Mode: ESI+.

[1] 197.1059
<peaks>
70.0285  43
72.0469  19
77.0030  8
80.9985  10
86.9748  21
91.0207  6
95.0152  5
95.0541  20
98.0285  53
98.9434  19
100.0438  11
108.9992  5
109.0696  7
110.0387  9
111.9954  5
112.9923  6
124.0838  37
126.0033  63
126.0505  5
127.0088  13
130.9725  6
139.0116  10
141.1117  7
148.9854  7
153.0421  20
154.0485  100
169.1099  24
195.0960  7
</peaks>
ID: Precursor loses CO to 169.1099. No formula scored well. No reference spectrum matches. tR 4.0 min.

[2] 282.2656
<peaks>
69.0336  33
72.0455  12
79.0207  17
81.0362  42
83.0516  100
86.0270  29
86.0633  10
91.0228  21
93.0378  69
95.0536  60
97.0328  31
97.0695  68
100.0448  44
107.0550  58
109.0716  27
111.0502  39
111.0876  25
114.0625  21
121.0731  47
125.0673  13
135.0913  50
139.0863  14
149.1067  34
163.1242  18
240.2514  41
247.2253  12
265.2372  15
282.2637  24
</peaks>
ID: Low-mass fragments fit 69.0336 C4H5O+. No formula scored well. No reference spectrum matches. tR 6.0 min.

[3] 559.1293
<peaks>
167.0321  5
194.9856  5
223.0461  15 [C6H9ClN6Na+]
224.0473  6
225.0374  12
226.0245  9
227.0228  7
263.1239  13
283.0381  5
284.9959  5
285.9984  9 [C11H6ClN3NaO3+]
286.9941  14 [C10H5ClN4NaO3+]
299.0479  11
300.0470  7 [C19H10NOS+]
301.0524  9
301.1967  4
355.0612  4
356.0621  7 [C18H15ClN3OS+]
357.0570  23
358.0577  8
360.1832  13 [C23H24N2O2+•]
361.1986  5
373.1039  5
542.3494  4
559.1310  100 [C26H25ClN6NaO3S+ (precursor)]
</peaks>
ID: Ion formula probably C26H25ClN6NaO3S+. A better scan would help confirm this. (p = 0.69). tR 6.2 min.
Ranked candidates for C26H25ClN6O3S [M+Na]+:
  N#CCCN(C1CCCC1)S(=O)(=O)c1ccc(Nc2ncc3c(n2)-c2ccc(Cl)cc2NC(=O)C3)cc1 (0.08)
  [C-]#[N+]CCN(C1CCCC1)S(=O)(=O)c1ccc(Nc2ncc3c(n2)-c2ccc(Cl)cc2NC(=O)C3)cc1 (0.03)
  something else (0.89)

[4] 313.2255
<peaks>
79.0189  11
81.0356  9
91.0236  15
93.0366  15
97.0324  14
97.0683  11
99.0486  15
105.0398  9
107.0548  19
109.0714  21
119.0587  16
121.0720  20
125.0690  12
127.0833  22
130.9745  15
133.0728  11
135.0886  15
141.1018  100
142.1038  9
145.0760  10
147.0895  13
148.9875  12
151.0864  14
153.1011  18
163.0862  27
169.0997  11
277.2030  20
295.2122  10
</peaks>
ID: Precursor loses 2 H2O to 277.2030. Low-mass fragments fit 163.0862 C9H11N2O+, 151.0864 C8H11N2O+, 145.0760 C9H9N2+, 141.1018 C7H13N2O+. No formula scored well. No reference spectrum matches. tR 4.1 min.

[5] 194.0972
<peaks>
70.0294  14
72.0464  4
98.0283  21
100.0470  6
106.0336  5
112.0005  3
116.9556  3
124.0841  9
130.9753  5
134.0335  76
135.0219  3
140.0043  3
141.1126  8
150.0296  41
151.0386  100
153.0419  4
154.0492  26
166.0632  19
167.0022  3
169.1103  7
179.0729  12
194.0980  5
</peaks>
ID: No formula scored well. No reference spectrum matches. tR 4.4 min.

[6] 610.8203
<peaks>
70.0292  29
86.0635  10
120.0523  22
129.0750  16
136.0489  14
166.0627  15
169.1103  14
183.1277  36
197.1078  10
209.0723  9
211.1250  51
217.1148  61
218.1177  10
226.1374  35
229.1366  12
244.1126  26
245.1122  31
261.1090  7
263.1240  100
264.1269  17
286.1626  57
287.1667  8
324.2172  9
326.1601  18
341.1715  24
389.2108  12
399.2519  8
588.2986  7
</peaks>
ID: Low-mass fragments fit 70.0292 C3H4NO+. No formula scored well. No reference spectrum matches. tR 3.2 min.

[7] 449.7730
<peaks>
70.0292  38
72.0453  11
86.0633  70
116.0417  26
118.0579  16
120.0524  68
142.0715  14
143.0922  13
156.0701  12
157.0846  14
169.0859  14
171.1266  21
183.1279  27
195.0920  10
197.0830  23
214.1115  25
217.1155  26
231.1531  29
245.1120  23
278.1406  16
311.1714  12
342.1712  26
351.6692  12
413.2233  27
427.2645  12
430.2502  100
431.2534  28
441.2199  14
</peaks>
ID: Low-mass fragments fit 143.0922 C5H11N4O+, 70.0292 C3H4NO+. No formula scored well. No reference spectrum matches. tR 3.3 min.

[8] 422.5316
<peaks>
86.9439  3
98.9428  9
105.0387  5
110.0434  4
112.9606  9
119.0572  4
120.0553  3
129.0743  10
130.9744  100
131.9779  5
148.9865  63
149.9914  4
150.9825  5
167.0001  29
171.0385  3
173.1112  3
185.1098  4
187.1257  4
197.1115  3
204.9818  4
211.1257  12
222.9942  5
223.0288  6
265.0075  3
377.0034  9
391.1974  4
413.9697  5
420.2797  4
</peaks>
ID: Likely inorganic or metal-containing ion. (p = 0.80). tR 4.5 min.

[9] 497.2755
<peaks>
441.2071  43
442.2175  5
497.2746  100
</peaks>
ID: Ion formula probably C27H37N4O5+. A better scan would help confirm this. tR 5.9 min.

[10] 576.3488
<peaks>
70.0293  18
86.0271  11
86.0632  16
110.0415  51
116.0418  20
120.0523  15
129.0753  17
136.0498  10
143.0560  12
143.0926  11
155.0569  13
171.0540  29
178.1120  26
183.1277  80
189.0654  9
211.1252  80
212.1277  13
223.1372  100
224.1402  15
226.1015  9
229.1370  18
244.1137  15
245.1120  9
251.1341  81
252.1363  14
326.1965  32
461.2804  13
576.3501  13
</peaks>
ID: Low-mass fragments fit 143.0926 C5H11N4O+, 70.0293 C3H4NO+. No formula scored well. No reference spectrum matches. tR 2.8 min.

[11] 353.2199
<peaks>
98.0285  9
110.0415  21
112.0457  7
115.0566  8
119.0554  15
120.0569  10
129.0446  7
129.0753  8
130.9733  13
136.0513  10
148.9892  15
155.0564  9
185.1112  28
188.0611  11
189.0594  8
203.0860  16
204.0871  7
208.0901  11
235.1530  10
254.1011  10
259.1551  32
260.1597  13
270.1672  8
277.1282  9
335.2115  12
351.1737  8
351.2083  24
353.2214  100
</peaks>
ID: Low-mass fragments fit 129.0446 C8H5N2+. No formula scored well. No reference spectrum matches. tR 4.1 min.

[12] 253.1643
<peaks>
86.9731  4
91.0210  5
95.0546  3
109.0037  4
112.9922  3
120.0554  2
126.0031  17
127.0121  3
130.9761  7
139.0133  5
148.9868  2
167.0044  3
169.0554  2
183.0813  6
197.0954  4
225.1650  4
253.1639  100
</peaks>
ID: No formula scored well. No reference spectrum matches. tR 5.0 min.

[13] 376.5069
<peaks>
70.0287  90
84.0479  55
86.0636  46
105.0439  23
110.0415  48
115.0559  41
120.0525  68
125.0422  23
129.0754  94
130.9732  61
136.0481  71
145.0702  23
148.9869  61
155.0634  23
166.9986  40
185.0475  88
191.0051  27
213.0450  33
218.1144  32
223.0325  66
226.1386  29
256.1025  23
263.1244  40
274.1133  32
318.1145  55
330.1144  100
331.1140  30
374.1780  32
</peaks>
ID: Likely inorganic or metal-containing ion. A better scan would help confirm this. (p = 0.78). tR 4.1 min.

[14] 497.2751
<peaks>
105.0391  3
132.0754  12
133.0753  2 [C8H9N2+]
145.0757  3 [C9H9N2+]
150.0872  11
195.0698  2
212.0394  11
230.0532  8
231.0573  2
309.1132  2
311.2845  5
312.2906  2
385.1501  3 [C18H18N8NaO+]
386.1462  2
441.2110  32 [C22H26N8NaO+ loss of C4H8]
442.2127  13
497.2752  100 [C26H34N8NaO+ (precursor)]
</peaks>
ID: Ion formula probably C26H34N8NaO+. A better scan would help confirm this. (p = 0.78). tR 5.7 min.

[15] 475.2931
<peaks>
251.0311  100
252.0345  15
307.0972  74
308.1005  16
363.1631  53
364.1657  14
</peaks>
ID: Ion formula probably C26H35N8O+. Another ion of the same compound would help confirm this. Some main peaks are unassigned, so the spectrum may be mixed. tR 5.7 min.

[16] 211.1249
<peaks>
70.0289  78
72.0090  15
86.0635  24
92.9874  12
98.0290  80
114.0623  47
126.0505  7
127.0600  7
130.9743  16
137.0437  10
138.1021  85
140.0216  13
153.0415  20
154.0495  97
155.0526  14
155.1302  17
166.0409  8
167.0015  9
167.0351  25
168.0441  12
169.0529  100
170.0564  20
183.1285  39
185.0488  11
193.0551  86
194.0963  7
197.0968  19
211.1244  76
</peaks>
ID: Precursor loses CO to 183.1285. No formula scored well. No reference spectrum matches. tR 4.0 min.

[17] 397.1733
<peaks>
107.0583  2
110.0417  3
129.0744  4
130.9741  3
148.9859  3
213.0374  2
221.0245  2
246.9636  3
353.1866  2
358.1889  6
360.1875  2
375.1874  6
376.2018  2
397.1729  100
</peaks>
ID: Ion formula probably C20H26N2NaO5+. A better scan would help confirm this. tR 4.6 min.

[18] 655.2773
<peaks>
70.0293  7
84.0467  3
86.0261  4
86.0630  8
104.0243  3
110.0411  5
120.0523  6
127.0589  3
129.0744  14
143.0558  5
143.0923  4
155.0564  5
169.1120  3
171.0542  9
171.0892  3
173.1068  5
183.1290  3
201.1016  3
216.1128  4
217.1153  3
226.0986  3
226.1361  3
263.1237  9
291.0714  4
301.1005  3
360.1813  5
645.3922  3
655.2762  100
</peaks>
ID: Low-mass fragments fit 173.1068 C11H13N2+, 143.0923 C5H11N4O+, 70.0293 C3H4NO+. No formula scored well. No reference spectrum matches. tR 4.2 min.

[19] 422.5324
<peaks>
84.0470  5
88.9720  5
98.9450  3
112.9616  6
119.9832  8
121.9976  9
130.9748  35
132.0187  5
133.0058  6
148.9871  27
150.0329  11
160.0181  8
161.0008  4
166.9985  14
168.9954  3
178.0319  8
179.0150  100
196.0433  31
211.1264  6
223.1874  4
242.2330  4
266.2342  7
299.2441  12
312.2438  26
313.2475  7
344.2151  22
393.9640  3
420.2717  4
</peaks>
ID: Likely inorganic or metal-containing ion. A better scan would help confirm this. (p = 0.78). tR 5.0 min.

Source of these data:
Source given for the study: Skin microbe isolates
Mass spectrometer: impact HD
Material: culture extract of skin isolate
Medium: TSB
Setting: human skin isolate
Extract: SPE HLB, 100% MeOH elution
Data set: Human Skin Microbiome Isolates
Accession: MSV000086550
